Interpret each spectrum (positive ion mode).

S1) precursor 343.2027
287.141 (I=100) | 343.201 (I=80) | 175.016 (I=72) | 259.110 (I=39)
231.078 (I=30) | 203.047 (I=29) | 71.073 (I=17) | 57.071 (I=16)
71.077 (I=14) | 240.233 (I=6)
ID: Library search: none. No confident formula. Losses from the precursor: C4H8 to 287.141. By mass alone: 57.071 C4H9+. It comes off at 10.7 min.

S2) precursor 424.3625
85.029 (I=100) = C4H5O2+ | 239.149 (I=81) = C10H23O6+ | 89.060 (I=51) | 407.337 (I=37) = C22H47O6+ (loss of NH3)
133.086 (I=24) | 407.387 (I=5) | 95.086 (I=5) = C7H11+ | 71.086 (I=5) = C5H11+
60.082 (I=5)
ID: [M+NH4]+ of C22H46O6; probably Laureth-5, CCCCCCCCCCCCOCCOCCOCCOCCOCCO or a near isomer. Class: Organooxygen compounds. It comes off at 10.7 min.
Structure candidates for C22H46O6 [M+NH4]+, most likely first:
Laureth-5, CCCCCCCCCCCCOCCOCCOCCOCCOCCO, p=36%
none of these, p=64%

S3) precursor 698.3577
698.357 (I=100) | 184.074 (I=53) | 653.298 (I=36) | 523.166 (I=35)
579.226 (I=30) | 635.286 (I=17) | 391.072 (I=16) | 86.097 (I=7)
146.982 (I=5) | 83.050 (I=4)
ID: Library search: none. No confident formula. By mass alone: 86.097 C5H12N+, 83.050 C5H7O+. It comes off at 10.7 min.

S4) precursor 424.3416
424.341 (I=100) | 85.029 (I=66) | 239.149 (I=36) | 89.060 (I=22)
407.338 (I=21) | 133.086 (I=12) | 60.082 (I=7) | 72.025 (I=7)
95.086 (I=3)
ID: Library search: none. No confident formula. By mass alone: 133.086 C6H13O3+, 89.060 C4H9O2+, 85.029 C4H5O2+, 60.082 C3H10N+. It comes off at 10.7 min.

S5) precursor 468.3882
89.060 (I=100) | 468.390 (I=98) = C24H54NO7+ precursor | 283.175 (I=50) | 451.365 (I=48) = C24H51O7+ (loss of NH3)
133.086 (I=48) | 57.071 (I=16) = C4H9+ | 177.112 (I=5) | 71.086 (I=5) = C5H11+
85.102 (I=5) = C6H13+ | 65.981 (I=4)
ID: Tentatively Hexaethylene glycol monododecyl ether, CCCCCCCCCCCCOCCOCCOCCOCCOCCOCCO or a related isomer (C24H50O7, [M+NH4]+). It comes off at 10.7 min.
Structure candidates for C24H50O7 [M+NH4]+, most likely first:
Hexaethylene glycol monododecyl ether, CCCCCCCCCCCCOCCOCCOCCOCCOCCOCCO, p=38%
none of these, p=62%

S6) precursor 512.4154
512.416 (I=100) = C26H58NO8+ precursor | 89.060 (I=52) = C4H9O2+ | 495.389 (I=24) = C26H55O8+ (loss of NH3) | 133.086 (I=21) = C6H13O3+
340.293 (I=15) | 327.202 (I=11) = C14H31O8+ | 57.071 (I=9) = C4H9+ | 71.953 (I=7)
71.086 (I=6) = C5H11+ | 85.102 (I=5) = C6H13+
ID: Ion C26H58NO8+, likely [M+NH4]+ of C26H54O8; structure open. It comes off at 10.8 min.
Structure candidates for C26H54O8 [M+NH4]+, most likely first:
Dodecylheptaglycol, CCCCCCCCCCCCOCCOCCOCCOCCOCCOCCOCCO, p=30%
CCCCCCCCCCC(C)OCCOCCOCCOCCOCCOCCOCCO (in silico), p=5%
none of these, p=65%

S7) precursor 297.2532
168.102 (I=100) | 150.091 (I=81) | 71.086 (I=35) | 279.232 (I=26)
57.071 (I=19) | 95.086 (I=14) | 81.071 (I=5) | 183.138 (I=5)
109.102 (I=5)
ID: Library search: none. Tentative formulas, best first: C17H33N2O2+ (80% of fragment height). If C17H33N2O2+: peaks explained: 183.138 C11H19O2+, 168.102 C9H14NO2+, 150.091 C9H12NO+, 109.102 C8H13+, 95.086 C7H11+, 81.071 C6H9+, 71.086 C5H11+, 57.071 C4H9+. It comes off at 10.8 min.

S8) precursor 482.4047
482.409 (I=100) = C25H56NO7+ precursor | 465.381 (I=58) = C25H53O7+ (loss of NH3) | 89.060 (I=56) | 133.087 (I=21)
57.071 (I=19) = C4H9+ | 71.086 (I=11) = C5H11+ | 85.102 (I=9) = C6H13+ | 103.039 (I=6) = C4H7O3+
310.377 (I=6) | 283.174 (I=6)
ID: Tentative composition C25H56NO7+. The call may need more than this one scan. It comes off at 10.8 min.
Structure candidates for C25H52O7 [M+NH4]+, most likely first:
CCCCCCCCCCCCCOCCOCCOCCOCCOCCOCCO, p=30%
none of these, p=70%

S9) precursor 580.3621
184.073 (I=100) | 580.365 (I=61) = C28H55NO9P+ precursor | 86.097 (I=14) = C5H12N+ | 104.108 (I=7) = C5H14NO+
ID: Ion C28H55NO9P+, likely [M+H]+ of C28H54NO9P; structure open. It comes off at 10.8 min.

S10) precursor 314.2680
297.243 (I=100) = C18H33O3+ (loss of NH3) | 279.232 (I=27) | 183.175 (I=20) = C12H23O+ | 216.087 (I=6)
85.102 (I=6) = C6H13+ | 57.071 (I=6) = C4H9+ | 121.102 (I=6) = C9H13+ | 95.086 (I=5) = C7H11+
251.238 (I=5) = C17H31O+ (loss of CH5NO2) | 159.021 (I=5)
ID: Ion C18H36NO3+, likely [M+NH4]+ of C18H32O3; structure open. It comes off at 10.8 min.

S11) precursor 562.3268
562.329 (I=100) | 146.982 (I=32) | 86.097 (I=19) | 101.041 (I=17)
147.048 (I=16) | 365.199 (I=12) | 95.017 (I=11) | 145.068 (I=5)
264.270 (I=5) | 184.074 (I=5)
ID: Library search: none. No confident formula. By mass alone: 86.097 C5H12N+. It comes off at 10.8 min.

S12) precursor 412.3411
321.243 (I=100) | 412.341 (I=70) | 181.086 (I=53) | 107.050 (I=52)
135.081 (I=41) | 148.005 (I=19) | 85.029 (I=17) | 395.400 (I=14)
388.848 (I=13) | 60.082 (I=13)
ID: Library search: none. Tentative formulas, best first: C24H46NO4+ (38% of fragment height). By mass alone: 135.081 C9H11O+, 107.050 C7H7O+, 85.029 C4H5O2+, 60.082 C3H10N+. It comes off at 10.9 min.

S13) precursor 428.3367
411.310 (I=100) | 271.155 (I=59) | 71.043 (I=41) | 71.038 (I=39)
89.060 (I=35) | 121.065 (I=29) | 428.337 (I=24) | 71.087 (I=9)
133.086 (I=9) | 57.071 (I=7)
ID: Ion C24H46NO5+, likely [M+NH4]+ of C24H42O5; structure open. It comes off at 10.9 min.

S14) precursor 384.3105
296.295 (I=100) = C19H38NO+ (loss of C3H4O3) | 72.082 (I=50) = C4H10N+ | 367.367 (I=28) | 227.128 (I=14) = C12H19O4+
112.113 (I=4) = C7H14N+
ID: Tentative composition C22H42NO4+. It comes off at 10.9 min.

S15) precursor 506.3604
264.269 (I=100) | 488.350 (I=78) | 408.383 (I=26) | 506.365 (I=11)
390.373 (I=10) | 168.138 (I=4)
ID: Probably CerP 26:1;O2, C26H52NO6P, as [M+H]+. It comes off at 10.9 min.

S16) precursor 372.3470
283.263 (I=100) = C18H35O2+ (loss of C4H11NO) | 372.348 (I=89) = C22H46NO3+ precursor | 60.082 (I=11) = C3H10N+ | 354.336 (I=11)
205.123 (I=7) | 97.102 (I=6) = C7H13+
ID: Tentatively 2-hexadecanoyloxyethyl-(2-hydroxyethyl)-dimethylazanium, CCCCCCCCCCCCCCCC(=O)OCC[N+](C)(C)CCO or a related isomer (C22H46NO3, [M]+). It comes off at 10.9 min.
Structure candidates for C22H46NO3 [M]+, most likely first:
2-hexadecanoyloxyethyl-(2-hydroxyethyl)-dimethylazanium, CCCCCCCCCCCCCCCC(=O)OCC[N+](C)(C)CCO, p=70%
none of these, p=30%

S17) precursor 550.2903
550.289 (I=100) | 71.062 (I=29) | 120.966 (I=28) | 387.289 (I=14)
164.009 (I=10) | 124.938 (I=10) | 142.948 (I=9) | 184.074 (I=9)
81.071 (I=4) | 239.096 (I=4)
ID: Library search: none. No confident formula. By mass alone: 81.071 C6H9+. It comes off at 10.9 min.

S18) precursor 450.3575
450.360 (I=100) = C27H48NO4+ precursor | 85.029 (I=47) = C4H5O2+ | 60.082 (I=18) = C3H10N+ | 127.112 (I=7) = C8H15O+
184.073 (I=5) | 149.023 (I=5) = C8H5O3+ | 255.284 (I=4) | 127.159 (I=4)
229.287 (I=4) | 244.022 (I=4)
ID: Tentative composition C27H48NO4+. It comes off at 11.0 min.

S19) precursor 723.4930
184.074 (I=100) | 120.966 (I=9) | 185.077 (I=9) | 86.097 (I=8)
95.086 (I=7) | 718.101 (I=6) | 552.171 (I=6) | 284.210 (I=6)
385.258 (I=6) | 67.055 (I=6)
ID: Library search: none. No confident formula. By mass alone: 95.086 C7H11+, 86.097 C5H12N+, 67.055 C5H7+. It comes off at 11.0 min.

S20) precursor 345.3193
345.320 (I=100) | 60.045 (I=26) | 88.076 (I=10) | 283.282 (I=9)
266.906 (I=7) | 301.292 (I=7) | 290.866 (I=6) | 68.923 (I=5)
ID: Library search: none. No confident formula. By mass alone: 88.076 C4H10NO+, 60.045 C2H6NO+. It comes off at 11.0 min.

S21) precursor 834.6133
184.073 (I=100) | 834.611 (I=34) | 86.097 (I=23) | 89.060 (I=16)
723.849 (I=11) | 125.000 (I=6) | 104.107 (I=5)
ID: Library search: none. No confident formula. By mass alone: 89.060 C4H9O2+, 86.097 C5H12N+. It comes off at 11.0 min.

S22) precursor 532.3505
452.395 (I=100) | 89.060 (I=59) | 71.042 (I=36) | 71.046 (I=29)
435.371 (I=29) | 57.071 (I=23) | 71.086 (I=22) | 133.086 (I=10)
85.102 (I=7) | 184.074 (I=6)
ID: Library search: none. No confident formula. Losses from the precursor: SO3 to 452.395. By mass alone: 133.086 C6H13O3+, 89.060 C4H9O2+, 85.102 C6H13+, 71.086 C5H11+. It comes off at 11.0 min.

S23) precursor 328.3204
328.321 (I=100) = C20H42NO2+ precursor | 310.310 (I=33) = C20H40NO+ (loss of H2O) | 60.045 (I=17) = C2H6NO+ | 311.297 (I=6)
282.279 (I=6) | 69.071 (I=5) = C5H9+ | 81.071 (I=5) = C6H9+ | 98.985 (I=4)
292.300 (I=4) | 74.061 (I=3) = C3H8NO+
ID: Ion C20H42NO2+, likely [M+H]+ of C20H41NO2; structure open. It comes off at 11.0 min.

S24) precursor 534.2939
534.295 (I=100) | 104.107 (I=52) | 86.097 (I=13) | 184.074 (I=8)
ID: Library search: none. No confident formula. By mass alone: 104.107 C5H14NO+, 86.097 C5H12N+. It comes off at 11.0 min.

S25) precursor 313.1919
57.071 (I=100) = C4H9+ | 71.086 (I=76) = C5H11+ | 95.086 (I=54) = C7H11+ | 85.102 (I=52) = C6H13+
81.071 (I=29) = C6H9+ | 57.034 (I=29) | 109.102 (I=26) = C8H13+ | 215.083 (I=26) = C10H16O3P+ (loss of C7H14)
83.086 (I=25) = C6H11+ | 159.020 (I=22) = C6H8O3P+
ID: Tentative composition C17H30O3P+. A better scan would help confirm this. It comes off at 11.0 min.

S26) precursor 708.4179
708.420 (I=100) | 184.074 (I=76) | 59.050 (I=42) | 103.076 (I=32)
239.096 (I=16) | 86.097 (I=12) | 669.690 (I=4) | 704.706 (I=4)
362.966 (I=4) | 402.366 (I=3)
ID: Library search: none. No confident formula. By mass alone: 103.076 C5H11O2+, 86.097 C5H12N+. It comes off at 11.0 min.

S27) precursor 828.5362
184.073 (I=100) | 86.097 (I=18) = C5H12N+ | 104.107 (I=16) = C5H14NO+ | 125.000 (I=9) = C2H6O4P+
828.530 (I=5) | 518.319 (I=4)
ID: Probably PC 36:5;O3, C44H78NO11P, as [M+H]+. It comes off at 11.0 min.

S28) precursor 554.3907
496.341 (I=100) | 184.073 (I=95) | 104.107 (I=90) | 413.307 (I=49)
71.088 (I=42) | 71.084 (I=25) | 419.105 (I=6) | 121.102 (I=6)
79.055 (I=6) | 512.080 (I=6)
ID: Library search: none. No confident formula. By mass alone: 121.102 C9H13+, 104.107 C5H14NO+, 79.055 C6H7+. It comes off at 11.0 min.

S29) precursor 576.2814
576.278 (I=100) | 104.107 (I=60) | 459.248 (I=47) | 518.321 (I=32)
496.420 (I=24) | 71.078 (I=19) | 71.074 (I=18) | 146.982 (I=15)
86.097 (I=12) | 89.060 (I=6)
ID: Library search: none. No confident formula. By mass alone: 104.107 C5H14NO+, 89.060 C4H9O2+, 86.097 C5H12N+. It comes off at 11.0 min.

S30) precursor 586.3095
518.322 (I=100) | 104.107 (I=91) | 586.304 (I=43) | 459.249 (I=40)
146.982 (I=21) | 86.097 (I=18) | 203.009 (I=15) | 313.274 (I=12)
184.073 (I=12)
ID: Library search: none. No confident formula. By mass alone: 104.107 C5H14NO+, 86.097 C5H12N+. It comes off at 11.0 min.

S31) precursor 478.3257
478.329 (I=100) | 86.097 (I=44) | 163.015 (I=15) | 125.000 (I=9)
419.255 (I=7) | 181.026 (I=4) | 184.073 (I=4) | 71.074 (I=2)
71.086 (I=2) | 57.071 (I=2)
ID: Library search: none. No confident formula. Losses from the precursor: C3H9N to 419.255. By mass alone: 86.097 C5H12N+, 71.086 C5H11+. It comes off at 11.1 min.

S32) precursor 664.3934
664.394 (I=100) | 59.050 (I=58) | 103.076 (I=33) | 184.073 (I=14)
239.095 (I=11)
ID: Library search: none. No confident formula. By mass alone: 103.076 C5H11O2+, 59.050 C3H7O+. It comes off at 11.1 min.

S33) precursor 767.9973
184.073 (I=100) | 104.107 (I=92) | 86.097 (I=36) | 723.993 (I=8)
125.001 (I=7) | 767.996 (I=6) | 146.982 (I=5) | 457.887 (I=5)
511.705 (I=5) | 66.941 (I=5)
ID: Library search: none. No confident formula. By mass alone: 104.107 C5H14NO+, 86.097 C5H12N+. It comes off at 11.2 min.

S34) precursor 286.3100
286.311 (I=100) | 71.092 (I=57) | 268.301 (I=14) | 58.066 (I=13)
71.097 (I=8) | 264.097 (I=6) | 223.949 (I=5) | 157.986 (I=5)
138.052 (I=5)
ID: Tentative composition C18H40NO+. It comes off at 11.2 min.

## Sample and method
Organism: Mus musculus
MS platform: Q Exactive
Method: reverse phase LC, Q Exactive, positive mode
Extract: chloroform lipid extract, 3x diluted
Genotype: wild type
Material: whole brain
Project: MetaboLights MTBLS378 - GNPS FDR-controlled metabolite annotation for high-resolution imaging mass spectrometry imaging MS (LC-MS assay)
